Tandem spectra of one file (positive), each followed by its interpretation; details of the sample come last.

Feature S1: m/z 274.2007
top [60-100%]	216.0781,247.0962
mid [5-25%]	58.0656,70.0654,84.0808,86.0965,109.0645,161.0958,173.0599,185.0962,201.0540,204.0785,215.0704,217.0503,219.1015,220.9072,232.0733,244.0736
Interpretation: Tentative composition C14H28NO4+. A better scan would help confirm this. Much of the strong signal is not assigned to this ion. It comes off at 2.2 min.

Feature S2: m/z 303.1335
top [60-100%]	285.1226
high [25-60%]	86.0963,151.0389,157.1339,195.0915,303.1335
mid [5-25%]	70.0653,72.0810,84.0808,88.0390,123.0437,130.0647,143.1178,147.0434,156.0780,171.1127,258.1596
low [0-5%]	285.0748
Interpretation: Losses from the precursor: H2O to 285.1226. Peaks explained: 285.1226 C16H17N2O3+, 195.0915 C13H11N2+. [M+H]+ of C16H18N2O4; best candidate, uncertain: Aspergillspin B, OCC(O)C(O)CC(O)c1nccc2c1[nH]c1ccccc12. It comes off at 2.2 min.
Ranked candidates for C16H18N2O4 [M+H]+: Aspergillspin B, OCC(O)C(O)CC(O)c1nccc2c1[nH]c1ccccc12, p=0.59; none of these, p=0.41

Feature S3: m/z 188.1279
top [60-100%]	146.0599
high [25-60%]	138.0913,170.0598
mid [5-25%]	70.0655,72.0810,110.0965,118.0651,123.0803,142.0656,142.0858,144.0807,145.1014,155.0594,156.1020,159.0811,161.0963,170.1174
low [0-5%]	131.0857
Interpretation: Losses from the precursor: H2O to 170.1174, CH4O to 156.1020. Main product ions: 156.1020 C8H14NO2+, 138.0913 C8H12NO+, 118.0651 C8H8N+, 110.0965 C7H12N+, 72.0810 C4H10N+, 70.0655 C4H8N+. Likely formula C9H17NO3 ([M+H]+, ion C9H18NO3+). Much of the strong signal is not assigned to this ion. It comes off at 2.2 min.

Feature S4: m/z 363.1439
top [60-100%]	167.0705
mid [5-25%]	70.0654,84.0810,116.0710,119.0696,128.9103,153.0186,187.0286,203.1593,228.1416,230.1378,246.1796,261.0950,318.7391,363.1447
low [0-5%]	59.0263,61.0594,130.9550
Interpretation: By mass alone: 167.0705 C9H11O3+, 116.0710 C5H10NO2+, 84.0810 C5H10N+, 70.0654 C4H8N+. Possible markers: 84.0810 (lysine or pipecolate immonium), 70.0654 (proline immonium). No confident formula. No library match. It comes off at 2.1 min.

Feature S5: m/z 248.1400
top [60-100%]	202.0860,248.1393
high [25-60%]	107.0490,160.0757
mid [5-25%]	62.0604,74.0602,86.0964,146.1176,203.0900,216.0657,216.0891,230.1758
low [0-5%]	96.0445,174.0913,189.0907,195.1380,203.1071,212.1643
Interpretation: Tentative composition C13H18N3O2+. A better scan would help confirm this. It comes off at 2.1 min.

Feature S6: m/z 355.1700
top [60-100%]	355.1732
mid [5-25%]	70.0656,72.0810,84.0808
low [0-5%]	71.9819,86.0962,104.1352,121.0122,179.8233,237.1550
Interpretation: By mass alone: 86.0962 C5H12N+, 84.0808 C5H10N+, 72.0810 C4H10N+, 70.0656 C4H8N+. Possible markers: 86.0962 (leucine or isoleucine immonium), 84.0808 (lysine or pipecolate immonium), 70.0656 (proline immonium). Candidate ion formulas, none certain: C13H27N2O9+ (58% of fragment height). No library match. It comes off at 2.2 min.

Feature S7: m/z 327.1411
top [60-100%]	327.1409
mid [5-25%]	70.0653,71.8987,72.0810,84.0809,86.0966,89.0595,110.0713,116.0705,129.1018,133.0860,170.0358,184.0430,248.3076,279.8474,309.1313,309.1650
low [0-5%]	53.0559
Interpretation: Losses from the precursor: H2O to 309.1313. By mass alone: 129.1018 C6H13N2O+, 116.0705 C5H10NO2+, 110.0713 C5H8N3+, 89.0595 C4H9O2+, 86.0966 C5H12N+, 84.0809 C5H10N+, 72.0810 C4H10N+, 70.0653 C4H8N+. Possible markers: 110.0713 (histidine immonium), 89.0595 (polyethylene glycol unit), 86.0966 (leucine or isoleucine immonium). No confident formula. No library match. It comes off at 2.2 min.

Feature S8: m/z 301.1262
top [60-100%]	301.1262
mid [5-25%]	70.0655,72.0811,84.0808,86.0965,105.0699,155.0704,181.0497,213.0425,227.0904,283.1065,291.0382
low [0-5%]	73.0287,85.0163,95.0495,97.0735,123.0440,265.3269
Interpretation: By mass alone: 123.0440 C7H7O2+, 105.0699 C8H9+, 95.0495 C6H7O+, 86.0965 C5H12N+, 84.0808 C5H10N+, 73.0287 C3H5O2+, 72.0811 C4H10N+, 70.0655 C4H8N+. Possible markers: 86.0965 (leucine or isoleucine immonium), 84.0808 (lysine or pipecolate immonium), 70.0655 (proline immonium). No confident formula. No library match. It comes off at 2.3 min.

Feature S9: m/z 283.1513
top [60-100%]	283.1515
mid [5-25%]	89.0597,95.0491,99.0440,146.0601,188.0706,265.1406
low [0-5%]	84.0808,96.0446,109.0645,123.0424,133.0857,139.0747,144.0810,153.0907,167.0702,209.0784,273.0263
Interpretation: Losses from the precursor: H2O to 265.1406. Tentative composition C13H24NaO5+. This spectrum alone may not be enough to confirm it. It comes off at 2.3 min.

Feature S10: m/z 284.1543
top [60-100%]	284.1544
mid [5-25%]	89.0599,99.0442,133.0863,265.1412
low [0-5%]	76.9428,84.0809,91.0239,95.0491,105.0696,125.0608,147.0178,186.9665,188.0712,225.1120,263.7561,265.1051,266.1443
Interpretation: By mass alone: 133.0863 C6H13O3+, 95.0491 C6H7O+, 89.0599 C4H9O2+, 84.0809 C5H10N+. Possible markers: 133.0863 (polyethylene glycol unit), 89.0599 (polyethylene glycol unit), 84.0809 (lysine or pipecolate immonium). No confident formula. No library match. It comes off at 2.2 min.

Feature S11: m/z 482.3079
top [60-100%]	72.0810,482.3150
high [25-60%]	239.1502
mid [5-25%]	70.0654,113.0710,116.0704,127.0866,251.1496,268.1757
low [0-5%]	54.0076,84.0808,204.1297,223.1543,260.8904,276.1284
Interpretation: By mass alone: 127.0866 C6H11N2O+, 116.0704 C5H10NO2+, 113.0710 C5H9N2O+, 84.0808 C5H10N+, 72.0810 C4H10N+, 70.0654 C4H8N+. Possible markers: 70.0654 (proline immonium). No confident formula. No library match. It comes off at 2.2 min.

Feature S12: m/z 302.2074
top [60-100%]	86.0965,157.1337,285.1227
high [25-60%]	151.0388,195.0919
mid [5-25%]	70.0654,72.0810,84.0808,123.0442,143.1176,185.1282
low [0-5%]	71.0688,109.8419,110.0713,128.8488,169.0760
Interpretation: Tentative composition C14H28N3O4+. This spectrum alone may not be enough to confirm it. It comes off at 2.2 min.
Ranked candidates for C14H27N3O4 [M+H]+: Val-Ala-Ile, CCC(C)C(NC(=O)C(C)NC(=O)C(N)C(C)C)C(=O)O, p=0.12; Val-Ala-Leu, CC(C)CC(NC(=O)C(C)NC(=O)C(N)C(C)C)C(=O)O, p=0.06; none of these, p=0.82

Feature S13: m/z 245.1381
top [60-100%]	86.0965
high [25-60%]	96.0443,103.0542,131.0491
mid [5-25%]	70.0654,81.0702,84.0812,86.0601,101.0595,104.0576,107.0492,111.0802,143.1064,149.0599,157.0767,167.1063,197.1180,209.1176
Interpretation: Losses from the precursor: 2 H2O to 209.1176. By mass alone: 111.0802 C7H11O+, 101.0595 C5H9O2+, 96.0443 C5H6NO+, 86.0965 C5H12N+, 86.0601 C4H8NO+, 84.0812 C5H10N+, 81.0702 C6H9+, 70.0654 C4H8N+. Possible markers: 86.0965 (leucine or isoleucine immonium). No confident formula. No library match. It comes off at 2.2 min.

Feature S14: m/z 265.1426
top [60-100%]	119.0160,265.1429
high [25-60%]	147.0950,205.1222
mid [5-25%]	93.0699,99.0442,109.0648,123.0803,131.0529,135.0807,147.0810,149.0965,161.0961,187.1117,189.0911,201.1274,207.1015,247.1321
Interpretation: Losses from the precursor: H2O to 247.1321, C2H4O2 to 205.1222, CH2O2 + H2O to 201.1274. Fragments: 247.1321 C15H19O3+, 205.1222 C13H17O2+, 187.1117 C13H15O+, 123.0803 C8H11O+, 109.0648 C7H9O+, 99.0442 C5H7O2+. Ion formula C15H21O4+; adduct and structure open. It comes off at 2.3 min.

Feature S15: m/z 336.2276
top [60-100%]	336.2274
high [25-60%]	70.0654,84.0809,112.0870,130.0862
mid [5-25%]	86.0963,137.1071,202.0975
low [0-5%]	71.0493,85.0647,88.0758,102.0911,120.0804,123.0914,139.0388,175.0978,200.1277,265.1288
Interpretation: Tentative composition C18H30N3O3+. A better scan would help confirm this. It comes off at 2.3 min.

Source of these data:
Sample origin: Homo sapiens
MS platform: Q Exactive
Preparation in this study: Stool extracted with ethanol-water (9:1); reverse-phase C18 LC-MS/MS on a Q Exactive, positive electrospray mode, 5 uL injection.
Run details: treatment: sleep restriction/sleep loss; extract: ethanol-water (9:1); material: stool; time: visit 1; method: C18 reverse phase, positive mode, Q Exactive
Title: ONR Primary - Stool
Accession: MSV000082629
